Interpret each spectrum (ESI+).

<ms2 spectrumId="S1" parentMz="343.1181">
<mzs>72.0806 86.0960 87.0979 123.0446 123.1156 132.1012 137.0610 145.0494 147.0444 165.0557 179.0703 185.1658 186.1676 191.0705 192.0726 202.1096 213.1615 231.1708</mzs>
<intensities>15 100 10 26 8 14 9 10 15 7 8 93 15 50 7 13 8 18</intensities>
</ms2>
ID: By mass alone: 123.0446 C7H7O2+, 86.0960 C5H12N+, 72.0806 C4H10N+. Often a marker: 86.0960 (leucine or isoleucine immonium); isomers are possible. No formula scored well. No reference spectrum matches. Retention 3.3 min.

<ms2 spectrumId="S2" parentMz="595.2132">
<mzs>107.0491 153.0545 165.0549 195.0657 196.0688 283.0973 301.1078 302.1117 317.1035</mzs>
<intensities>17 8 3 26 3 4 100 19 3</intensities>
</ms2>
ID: By mass alone: 153.0545 C8H9O3+, 107.0491 C7H7O+. No formula scored well. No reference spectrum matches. Retention 3.2 min.

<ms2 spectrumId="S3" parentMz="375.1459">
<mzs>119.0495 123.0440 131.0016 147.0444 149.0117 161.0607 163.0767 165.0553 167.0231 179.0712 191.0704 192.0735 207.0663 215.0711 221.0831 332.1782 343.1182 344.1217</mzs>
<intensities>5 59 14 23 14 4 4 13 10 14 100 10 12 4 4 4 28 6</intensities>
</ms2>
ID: Neutral losses: CH4O to 343.1182. By mass alone: 123.0440 C7H7O2+. No formula scored well. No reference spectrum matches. Retention 5.0 min.

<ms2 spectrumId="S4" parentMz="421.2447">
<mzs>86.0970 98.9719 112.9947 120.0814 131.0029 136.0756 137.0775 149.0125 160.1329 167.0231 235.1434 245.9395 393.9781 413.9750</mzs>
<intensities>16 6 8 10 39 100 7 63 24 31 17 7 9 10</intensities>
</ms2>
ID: By mass alone: 160.1329 C8H18NO2+, 136.0756 C8H10NO+, 86.0970 C5H12N+. Often a marker: 136.0756 (tyrosine immonium), 86.0970 (leucine or isoleucine immonium); isomers are possible. No formula scored well. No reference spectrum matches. Retention 4.0 min.

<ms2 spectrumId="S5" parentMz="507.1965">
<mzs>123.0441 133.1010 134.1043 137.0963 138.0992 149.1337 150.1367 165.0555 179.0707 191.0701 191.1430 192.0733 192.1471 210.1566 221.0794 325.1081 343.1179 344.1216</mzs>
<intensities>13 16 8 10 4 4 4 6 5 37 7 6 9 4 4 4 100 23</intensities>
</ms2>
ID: By mass alone: 137.0963 C9H13O+, 133.1010 C10H13+, 123.0441 C7H7O2+. No formula scored well. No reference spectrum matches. Retention 3.4 min.

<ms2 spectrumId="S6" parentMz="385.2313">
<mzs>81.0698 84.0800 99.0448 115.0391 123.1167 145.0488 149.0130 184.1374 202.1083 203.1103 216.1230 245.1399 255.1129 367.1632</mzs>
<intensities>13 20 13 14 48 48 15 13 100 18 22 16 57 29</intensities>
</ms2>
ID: By mass alone: 123.1167 C9H15+, 115.0391 C5H7O3+, 84.0800 C5H10N+, 81.0698 C6H9+. Often a marker: 84.0800 (lysine or pipecolate immonium); isomers are possible. No formula scored well. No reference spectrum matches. Retention 4.0 min.

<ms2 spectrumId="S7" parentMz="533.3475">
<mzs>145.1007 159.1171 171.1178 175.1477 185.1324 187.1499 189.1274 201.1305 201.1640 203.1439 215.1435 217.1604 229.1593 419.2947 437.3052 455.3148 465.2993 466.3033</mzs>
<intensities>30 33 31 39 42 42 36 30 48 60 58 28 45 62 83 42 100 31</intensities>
<ion>"C11H13+" "C12H15+" "" "C13H19+" "C14H17+" "" "C13H17O+" "" "C15H21+" "" "C15H19O+" "" "C16H21O+" "C29H39O2+" "C29H41O3+ (C2H8O4 lost)" "C29H43O4+ (C2H6O3 lost)" "C30H41O4+ (CH8O3 lost)" ""</ion>
</ms2>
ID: C31H49O7+; most likely C31H48O7 as [M+H]+. No structure assigned. Retention 5.0 min.

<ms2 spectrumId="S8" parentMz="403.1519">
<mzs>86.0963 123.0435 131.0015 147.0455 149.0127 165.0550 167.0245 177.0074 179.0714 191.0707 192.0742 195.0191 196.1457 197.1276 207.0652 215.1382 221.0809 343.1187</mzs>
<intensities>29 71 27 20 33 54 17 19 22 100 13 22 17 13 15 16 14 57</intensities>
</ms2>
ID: By mass alone: 86.0963 C5H12N+. Often a marker: 86.0963 (leucine or isoleucine immonium); isomers are possible. No formula scored well. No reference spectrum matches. Retention 3.9 min.

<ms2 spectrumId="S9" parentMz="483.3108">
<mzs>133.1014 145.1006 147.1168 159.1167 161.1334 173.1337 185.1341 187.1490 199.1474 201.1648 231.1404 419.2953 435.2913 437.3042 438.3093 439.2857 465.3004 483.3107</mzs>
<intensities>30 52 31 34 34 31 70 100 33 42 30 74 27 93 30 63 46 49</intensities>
<ion>"C10H13+" "C11H13+" "C11H15+" "C12H15+" "" "" "" "" "C15H19+" "" "" "C29H39O2+ (CH2O2 + H2O lost)" "" "C29H41O3+ (CH2O2 lost)" "" "" "C30H41O4+ (H2O lost)" "precursor"</ion>
</ms2>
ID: Composition C30H43O5+; not identified further. Retention 4.2 min.

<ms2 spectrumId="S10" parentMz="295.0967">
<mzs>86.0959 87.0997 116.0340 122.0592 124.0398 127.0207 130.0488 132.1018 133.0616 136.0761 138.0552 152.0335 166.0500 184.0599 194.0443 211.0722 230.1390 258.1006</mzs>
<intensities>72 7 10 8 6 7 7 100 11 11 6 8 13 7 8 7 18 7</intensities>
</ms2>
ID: By mass alone: 138.0552 C7H8NO2+, 136.0761 C8H10NO+, 132.1018 C6H14NO2+, 124.0398 C6H6NO2+, 116.0340 C4H6NO3+, 86.0959 C5H12N+. Often a marker: 86.0959 (leucine or isoleucine immonium); isomers are possible. Ranked ion formulas (unconfirmed): C10H19N2O6S+ (score 0.21, explains 74%). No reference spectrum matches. Retention 0.4 min.

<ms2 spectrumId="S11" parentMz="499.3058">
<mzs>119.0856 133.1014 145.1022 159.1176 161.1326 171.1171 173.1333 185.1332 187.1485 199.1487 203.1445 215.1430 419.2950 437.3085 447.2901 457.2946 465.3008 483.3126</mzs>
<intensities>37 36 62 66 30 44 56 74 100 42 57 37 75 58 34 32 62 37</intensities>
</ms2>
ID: Neutral losses: C2H2O to 457.2946. By mass alone: 171.1171 C13H15+, 161.1326 C12H17+, 133.1014 C10H13+, 119.0856 C9H11+. No formula scored well. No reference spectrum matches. Retention 4.4 min.

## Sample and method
Source given for the study: food metagenome
Instrument: maXis
Extract: methanol
Time: day 13 of fermentation
Method: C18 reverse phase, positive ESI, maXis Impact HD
Material: particulate matter from fermenting juice
Strain: apple variety Granny
Latitude and longitude as deposited: 33.09 N, 116.64 W
Title: GFOP - Food - Plate1-26;28
Repository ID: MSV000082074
